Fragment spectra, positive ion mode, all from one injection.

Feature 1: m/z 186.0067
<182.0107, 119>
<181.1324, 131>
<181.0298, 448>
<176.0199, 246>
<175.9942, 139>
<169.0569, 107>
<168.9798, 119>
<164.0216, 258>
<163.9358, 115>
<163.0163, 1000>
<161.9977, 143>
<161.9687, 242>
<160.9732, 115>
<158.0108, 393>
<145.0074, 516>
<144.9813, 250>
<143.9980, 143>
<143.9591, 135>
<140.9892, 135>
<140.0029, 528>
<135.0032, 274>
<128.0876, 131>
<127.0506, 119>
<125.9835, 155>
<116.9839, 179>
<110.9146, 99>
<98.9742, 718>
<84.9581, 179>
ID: Losses from the precursor: NH3 to 168.9798, CO to 158.0108, C3H6 to 143.9591. Observed at 14.6 min.

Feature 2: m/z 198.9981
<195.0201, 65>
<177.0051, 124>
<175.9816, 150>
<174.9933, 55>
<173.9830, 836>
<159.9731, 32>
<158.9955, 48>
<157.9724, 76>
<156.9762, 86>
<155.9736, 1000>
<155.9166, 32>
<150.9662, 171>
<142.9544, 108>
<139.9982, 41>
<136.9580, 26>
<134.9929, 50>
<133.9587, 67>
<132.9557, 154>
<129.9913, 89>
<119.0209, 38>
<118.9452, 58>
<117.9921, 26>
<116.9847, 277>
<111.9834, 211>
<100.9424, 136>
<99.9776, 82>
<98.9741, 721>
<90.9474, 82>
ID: Reads as inorganic or metal-containing ion. Observed at 15.0 min.

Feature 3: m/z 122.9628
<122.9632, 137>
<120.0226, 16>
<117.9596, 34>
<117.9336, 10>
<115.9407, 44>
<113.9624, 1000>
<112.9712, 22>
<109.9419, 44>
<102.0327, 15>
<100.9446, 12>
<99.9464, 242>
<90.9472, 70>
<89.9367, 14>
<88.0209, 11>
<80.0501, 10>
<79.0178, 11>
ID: Reads as inorganic or metal-containing ion. Observed at 13.8 min.

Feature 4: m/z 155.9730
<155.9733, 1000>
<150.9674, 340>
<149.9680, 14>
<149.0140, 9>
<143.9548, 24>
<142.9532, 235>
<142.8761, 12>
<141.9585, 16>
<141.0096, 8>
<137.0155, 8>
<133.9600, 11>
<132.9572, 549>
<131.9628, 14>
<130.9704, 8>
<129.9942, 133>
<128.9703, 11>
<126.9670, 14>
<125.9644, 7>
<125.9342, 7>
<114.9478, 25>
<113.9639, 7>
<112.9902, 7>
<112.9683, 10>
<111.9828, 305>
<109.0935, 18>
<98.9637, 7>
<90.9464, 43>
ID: Reads as inorganic or metal-containing ion. Observed at 14.4 min.

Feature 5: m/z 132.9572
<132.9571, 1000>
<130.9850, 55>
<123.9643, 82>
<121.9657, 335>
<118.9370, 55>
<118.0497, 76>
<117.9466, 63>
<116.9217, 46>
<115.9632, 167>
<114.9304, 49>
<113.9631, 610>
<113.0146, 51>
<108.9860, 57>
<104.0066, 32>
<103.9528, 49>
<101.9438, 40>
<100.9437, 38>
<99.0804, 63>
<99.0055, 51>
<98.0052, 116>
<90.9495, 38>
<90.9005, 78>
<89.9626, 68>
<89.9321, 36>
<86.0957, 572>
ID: Probably not a sample metabolite as such: iron adduct ion, FeC2H5O3+. A better scan would help confirm this. Observed at 14.0 min.

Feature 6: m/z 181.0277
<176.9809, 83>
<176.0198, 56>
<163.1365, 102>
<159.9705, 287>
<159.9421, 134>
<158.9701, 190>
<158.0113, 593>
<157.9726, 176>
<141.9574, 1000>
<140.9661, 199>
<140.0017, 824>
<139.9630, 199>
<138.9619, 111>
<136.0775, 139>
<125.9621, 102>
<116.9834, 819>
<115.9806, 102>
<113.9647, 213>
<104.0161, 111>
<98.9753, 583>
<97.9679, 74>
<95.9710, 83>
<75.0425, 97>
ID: Reads as inorganic or metal-containing ion. Observed at 14.6 min.

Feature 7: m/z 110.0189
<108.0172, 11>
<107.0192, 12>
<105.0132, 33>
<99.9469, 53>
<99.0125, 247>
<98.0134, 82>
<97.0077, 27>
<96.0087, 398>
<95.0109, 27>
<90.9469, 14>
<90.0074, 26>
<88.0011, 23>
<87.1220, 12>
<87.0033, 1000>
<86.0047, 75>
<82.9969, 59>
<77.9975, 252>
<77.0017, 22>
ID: Probably not a sample metabolite as such: magnesium adduct ion, MgC2H7O2Na+. Observed at 14.1 min.

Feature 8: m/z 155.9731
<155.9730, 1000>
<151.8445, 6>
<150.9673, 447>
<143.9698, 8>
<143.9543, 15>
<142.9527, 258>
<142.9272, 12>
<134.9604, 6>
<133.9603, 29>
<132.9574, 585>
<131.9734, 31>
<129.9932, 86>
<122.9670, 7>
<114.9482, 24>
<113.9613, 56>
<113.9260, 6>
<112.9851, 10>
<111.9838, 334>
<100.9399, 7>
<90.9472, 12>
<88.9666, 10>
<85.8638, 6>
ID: Reads as inorganic or metal-containing ion. Observed at 13.9 min.

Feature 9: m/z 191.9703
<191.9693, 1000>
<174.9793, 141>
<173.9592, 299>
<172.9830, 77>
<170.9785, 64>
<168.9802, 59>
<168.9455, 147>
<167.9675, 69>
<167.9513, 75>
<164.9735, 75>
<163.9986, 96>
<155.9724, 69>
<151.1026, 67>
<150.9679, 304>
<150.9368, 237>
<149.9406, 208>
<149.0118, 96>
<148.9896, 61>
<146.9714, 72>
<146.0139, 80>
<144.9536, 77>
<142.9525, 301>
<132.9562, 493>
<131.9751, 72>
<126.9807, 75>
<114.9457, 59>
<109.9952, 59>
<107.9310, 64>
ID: Losses from the precursor: H2O to 173.9592. Observed at 14.2 min.

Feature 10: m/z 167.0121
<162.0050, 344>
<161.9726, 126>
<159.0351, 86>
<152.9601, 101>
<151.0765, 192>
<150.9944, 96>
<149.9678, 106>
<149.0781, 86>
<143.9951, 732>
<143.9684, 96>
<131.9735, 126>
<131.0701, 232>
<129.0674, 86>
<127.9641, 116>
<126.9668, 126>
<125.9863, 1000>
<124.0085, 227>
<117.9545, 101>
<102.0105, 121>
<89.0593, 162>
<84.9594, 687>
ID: Probably not a sample metabolite as such: calcium adduct ion, CaC5H7N2O2+. A better scan would help confirm this. Observed at 14.3 min.

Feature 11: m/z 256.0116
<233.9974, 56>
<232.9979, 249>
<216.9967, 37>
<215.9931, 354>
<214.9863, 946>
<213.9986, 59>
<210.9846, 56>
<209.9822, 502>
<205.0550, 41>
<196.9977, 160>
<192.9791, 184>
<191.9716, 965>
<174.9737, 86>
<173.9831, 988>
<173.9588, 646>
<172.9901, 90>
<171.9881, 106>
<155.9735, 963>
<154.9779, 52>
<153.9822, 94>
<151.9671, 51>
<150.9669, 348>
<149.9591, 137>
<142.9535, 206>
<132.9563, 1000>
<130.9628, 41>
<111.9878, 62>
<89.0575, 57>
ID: Reads as inorganic or metal-containing ion. Observed at 14.0 min.

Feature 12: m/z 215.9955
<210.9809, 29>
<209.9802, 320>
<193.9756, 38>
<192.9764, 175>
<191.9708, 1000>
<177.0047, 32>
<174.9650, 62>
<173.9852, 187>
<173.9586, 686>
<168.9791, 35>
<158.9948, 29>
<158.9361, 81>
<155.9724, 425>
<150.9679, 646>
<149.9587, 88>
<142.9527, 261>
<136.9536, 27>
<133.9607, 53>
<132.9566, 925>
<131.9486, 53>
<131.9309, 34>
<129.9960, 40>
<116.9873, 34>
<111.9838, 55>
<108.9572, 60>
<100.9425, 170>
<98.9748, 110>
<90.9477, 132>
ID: Reads as inorganic or metal-containing ion. Observed at 15.0 min.

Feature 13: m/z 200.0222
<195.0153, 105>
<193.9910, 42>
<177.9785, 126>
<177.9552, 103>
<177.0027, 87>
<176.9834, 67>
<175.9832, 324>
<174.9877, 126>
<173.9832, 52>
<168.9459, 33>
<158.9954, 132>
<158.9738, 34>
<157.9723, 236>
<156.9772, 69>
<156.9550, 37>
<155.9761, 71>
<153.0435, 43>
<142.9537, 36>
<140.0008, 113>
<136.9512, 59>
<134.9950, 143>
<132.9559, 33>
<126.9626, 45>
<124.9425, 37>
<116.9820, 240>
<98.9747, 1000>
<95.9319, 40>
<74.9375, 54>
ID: Reads as inorganic or metal-containing ion. Observed at 14.9 min.

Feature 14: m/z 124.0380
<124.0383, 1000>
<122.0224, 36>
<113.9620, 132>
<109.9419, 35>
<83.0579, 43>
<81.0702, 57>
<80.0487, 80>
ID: The ion is C6H6NO2+. A better scan would help confirm this. Observed at 14.5 min.

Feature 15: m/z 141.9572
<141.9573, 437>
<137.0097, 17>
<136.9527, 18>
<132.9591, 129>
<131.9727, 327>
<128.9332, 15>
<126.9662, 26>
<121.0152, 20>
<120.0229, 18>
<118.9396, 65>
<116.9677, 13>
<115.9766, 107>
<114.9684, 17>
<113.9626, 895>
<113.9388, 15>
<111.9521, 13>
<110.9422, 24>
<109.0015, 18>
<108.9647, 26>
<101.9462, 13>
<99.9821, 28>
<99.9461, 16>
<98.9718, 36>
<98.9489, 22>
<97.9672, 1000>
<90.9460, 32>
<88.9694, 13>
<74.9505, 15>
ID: Reads as inorganic or metal-containing ion. Observed at 13.8 min.

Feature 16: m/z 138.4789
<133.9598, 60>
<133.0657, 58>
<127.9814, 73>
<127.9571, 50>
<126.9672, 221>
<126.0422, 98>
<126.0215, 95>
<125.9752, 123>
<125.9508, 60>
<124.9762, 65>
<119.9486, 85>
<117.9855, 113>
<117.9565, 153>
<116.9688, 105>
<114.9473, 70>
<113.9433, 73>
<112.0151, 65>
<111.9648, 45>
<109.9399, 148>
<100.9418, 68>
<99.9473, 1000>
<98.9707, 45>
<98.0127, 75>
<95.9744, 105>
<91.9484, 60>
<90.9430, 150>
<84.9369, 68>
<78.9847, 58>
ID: Reads as inorganic or metal-containing ion. A better scan would help confirm this. Observed at 14.1 min.

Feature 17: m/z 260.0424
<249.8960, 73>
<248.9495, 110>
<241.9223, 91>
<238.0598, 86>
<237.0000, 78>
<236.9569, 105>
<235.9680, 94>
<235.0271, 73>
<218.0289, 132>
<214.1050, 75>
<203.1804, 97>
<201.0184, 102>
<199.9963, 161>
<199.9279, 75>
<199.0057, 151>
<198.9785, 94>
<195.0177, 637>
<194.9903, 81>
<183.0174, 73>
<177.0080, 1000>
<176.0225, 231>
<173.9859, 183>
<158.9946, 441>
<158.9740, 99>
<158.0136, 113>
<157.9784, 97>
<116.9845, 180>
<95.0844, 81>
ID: Probably not a sample metabolite as such: calcium adduct ion, CaC8H14NO6+. A better scan would help confirm this. Observed at 14.4 min.

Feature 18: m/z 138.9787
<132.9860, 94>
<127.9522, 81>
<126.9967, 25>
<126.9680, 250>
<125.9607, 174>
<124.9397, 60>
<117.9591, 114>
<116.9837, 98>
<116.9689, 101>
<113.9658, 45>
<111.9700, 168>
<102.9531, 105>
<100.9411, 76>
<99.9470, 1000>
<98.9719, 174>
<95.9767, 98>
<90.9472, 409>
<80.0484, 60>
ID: Reads as inorganic or metal-containing ion. Observed at 14.0 min.

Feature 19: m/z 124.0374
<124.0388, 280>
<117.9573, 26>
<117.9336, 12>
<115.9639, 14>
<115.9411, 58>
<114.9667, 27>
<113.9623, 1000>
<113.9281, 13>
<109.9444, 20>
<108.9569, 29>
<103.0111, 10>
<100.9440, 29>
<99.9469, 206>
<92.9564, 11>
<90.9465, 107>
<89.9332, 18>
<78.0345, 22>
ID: Reads as inorganic or metal-containing ion. Observed at 13.9 min.

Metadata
Species: Mus musculus
Instrument: maXis
Health: autism spectrum disorder model
Title: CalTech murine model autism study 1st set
